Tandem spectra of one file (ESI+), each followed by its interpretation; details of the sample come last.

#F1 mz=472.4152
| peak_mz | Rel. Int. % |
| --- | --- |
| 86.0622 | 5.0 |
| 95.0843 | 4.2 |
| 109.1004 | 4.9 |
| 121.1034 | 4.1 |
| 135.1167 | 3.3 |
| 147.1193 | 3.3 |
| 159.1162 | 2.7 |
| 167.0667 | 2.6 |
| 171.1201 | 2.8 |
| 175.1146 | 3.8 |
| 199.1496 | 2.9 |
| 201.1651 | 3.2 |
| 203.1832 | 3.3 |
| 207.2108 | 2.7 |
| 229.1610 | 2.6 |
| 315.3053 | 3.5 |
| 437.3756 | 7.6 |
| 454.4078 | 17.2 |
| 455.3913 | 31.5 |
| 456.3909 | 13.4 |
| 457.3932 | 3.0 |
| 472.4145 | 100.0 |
Ion formula probably C31H54NO2+. It comes off at 9.1 min.

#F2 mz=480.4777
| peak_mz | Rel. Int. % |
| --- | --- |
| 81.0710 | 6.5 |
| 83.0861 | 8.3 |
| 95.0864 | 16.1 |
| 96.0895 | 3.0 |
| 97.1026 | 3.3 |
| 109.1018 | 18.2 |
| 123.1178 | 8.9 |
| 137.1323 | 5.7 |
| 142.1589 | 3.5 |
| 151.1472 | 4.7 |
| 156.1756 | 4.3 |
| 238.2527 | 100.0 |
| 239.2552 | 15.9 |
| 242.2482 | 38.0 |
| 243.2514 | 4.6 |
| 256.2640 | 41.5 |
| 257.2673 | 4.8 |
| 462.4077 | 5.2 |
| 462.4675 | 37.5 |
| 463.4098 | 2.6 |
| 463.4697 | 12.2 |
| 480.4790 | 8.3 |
Mass differences fit H2O to 462.4675. A weak lead: Cer 31:0;O2, C31H63NO3, [M+H-H2O]+. Estimated probability 0.59. It comes off at 9.2 min.

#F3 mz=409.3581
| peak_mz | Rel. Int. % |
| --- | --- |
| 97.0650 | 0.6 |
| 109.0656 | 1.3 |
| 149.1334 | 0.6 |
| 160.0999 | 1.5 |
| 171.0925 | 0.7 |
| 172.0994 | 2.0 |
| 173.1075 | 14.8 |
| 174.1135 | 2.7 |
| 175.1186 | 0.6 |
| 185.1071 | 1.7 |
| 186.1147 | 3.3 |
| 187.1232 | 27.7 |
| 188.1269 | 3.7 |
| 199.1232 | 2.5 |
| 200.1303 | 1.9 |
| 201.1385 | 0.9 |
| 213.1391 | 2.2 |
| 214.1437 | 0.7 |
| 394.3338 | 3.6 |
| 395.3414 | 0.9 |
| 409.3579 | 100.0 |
By mass alone: 173.1075 C11H13N2+. Tentative formulas, best first: C28H45N2+ (score 0.61, explains 63%). It comes off at 9.6 min.

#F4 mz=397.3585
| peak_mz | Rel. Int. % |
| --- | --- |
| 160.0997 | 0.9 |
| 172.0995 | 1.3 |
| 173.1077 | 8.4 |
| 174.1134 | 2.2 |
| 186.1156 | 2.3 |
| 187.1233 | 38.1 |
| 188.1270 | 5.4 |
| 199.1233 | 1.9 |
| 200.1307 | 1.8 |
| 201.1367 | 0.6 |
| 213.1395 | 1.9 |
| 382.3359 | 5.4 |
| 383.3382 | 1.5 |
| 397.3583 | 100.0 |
By mass alone: 173.1077 C11H13N2+. Tentative formulas, best first: C27H45N2+ (score 0.82, explains 77%). If right, neutral C27H44N2, [M+H]+. It comes off at 9.8 min.

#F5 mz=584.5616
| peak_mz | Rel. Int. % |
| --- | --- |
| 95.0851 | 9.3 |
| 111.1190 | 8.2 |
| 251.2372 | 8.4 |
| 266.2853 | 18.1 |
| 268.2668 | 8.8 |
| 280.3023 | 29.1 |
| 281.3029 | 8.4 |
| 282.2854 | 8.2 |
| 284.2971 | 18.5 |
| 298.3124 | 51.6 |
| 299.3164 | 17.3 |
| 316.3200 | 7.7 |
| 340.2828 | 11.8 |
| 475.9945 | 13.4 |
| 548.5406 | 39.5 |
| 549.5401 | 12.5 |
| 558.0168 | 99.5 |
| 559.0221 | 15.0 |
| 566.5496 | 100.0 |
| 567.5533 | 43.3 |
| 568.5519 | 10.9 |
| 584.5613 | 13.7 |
Mass differences fit 2 H2O to 548.5406. Composition C36H74NO4+; not identified further. This scan alone may not settle the call. It comes off at 9.8 min.

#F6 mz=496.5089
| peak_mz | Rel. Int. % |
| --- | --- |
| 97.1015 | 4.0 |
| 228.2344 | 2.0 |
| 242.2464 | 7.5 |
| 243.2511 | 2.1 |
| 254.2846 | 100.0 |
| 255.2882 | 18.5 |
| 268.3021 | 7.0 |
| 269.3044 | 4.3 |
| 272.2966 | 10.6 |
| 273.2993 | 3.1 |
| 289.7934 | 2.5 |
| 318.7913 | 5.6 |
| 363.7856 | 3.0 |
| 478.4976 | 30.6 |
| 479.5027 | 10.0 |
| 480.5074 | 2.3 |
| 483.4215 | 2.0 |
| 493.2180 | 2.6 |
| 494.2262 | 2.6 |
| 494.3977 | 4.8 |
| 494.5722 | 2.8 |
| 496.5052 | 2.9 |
Mass differences fit H2O to 478.4976. Ion C32H66NO2+, likely [M+H]+ of C32H65NO2; structure open. Estimated probability 0.76. It comes off at 9.8 min.

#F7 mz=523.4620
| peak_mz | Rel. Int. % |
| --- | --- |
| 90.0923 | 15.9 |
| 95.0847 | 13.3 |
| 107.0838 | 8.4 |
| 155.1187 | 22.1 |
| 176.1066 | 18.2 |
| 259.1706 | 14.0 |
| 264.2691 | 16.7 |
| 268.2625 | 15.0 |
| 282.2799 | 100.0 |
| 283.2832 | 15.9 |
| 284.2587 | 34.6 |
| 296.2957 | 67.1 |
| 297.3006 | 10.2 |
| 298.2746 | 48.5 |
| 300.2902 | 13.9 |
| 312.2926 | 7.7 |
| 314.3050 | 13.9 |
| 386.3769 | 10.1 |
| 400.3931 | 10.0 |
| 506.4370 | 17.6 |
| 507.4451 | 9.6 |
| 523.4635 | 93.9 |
No annotation. It comes off at 9.8 min.

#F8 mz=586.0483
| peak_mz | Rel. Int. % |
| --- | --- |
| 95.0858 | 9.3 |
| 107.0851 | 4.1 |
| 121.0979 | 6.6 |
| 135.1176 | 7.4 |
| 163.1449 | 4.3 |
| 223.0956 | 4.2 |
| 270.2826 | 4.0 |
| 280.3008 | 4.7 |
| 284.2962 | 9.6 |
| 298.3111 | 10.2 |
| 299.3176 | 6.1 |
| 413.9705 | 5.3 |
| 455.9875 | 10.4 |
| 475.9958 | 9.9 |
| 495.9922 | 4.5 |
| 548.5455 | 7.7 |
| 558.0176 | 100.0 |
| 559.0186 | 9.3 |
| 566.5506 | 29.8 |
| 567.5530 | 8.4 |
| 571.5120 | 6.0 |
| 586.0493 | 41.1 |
Mass differences fit C2H4 to 558.0176. By mass alone: 95.0858 C7H11+. It comes off at 9.8 min.

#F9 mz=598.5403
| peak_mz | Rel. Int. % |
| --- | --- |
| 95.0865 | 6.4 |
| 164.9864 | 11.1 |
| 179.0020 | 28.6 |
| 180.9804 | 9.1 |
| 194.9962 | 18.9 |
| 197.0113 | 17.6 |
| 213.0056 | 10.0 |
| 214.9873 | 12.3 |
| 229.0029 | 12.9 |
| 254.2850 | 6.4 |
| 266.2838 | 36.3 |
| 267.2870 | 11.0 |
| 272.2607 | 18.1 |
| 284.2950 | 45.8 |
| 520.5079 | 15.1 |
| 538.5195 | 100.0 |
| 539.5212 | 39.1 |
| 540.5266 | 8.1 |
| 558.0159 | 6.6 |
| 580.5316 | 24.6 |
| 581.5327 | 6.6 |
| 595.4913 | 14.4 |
Mass differences fit C2H4O2 to 538.5195. Probably Cer 36:1;O4, C36H71NO5, as [M+H]+. Estimated probability 0.75. It comes off at 9.9 min.
